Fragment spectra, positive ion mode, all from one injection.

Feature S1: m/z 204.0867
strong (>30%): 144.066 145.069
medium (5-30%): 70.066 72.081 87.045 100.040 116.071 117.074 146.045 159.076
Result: Likely formula C8H13NO5 ([M+H]+, ion C8H14NO5+). Much of the strong signal is not assigned to this ion. It comes off at 3.1 min.

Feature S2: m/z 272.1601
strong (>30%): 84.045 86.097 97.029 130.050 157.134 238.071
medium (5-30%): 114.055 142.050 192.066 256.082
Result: Tentative composition C12H22N3O4+. This ion alone may not settle the call. (p = 0.61). It comes off at 3.1 min.
Fragment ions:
84.045 = C4H6NO+
86.097 = C5H12N+
97.029 = C5H5O2+
114.055 = C5H8NO2+
130.050 = C5H8NO3+
142.050 = C6H8NO3+
157.134 = C8H17N2O+

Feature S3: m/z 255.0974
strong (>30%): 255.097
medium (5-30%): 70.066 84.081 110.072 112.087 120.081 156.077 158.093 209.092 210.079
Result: Tentative composition C11H15N2O5+. The call may need more than this one scan. (p = 0.65). It comes off at 3.1 min.
Fragment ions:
70.066 = C4H8N+
84.081 = C5H10N+
120.081 = C8H10N+
209.092 = C10H13N2O3+ loss of CH2O2
255.097 = C11H15N2O5+ precursor

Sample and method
Organism: Streptomyces clavuligerus
Study design: Streptomyces clavuligerus wild type and strains overexpressing frr, rpsL or rpsL variants (K88E, L90K, R94G) were grown on solid media and extracted with methanol or ethyl acetate. Untargeted LC-MS/MS and molecular networking were used to find specialized metabolites, including ones from silent gene clusters.
Strain: ATCC 27064
Data set: Streptomyces clavuligerus Lab
Accession: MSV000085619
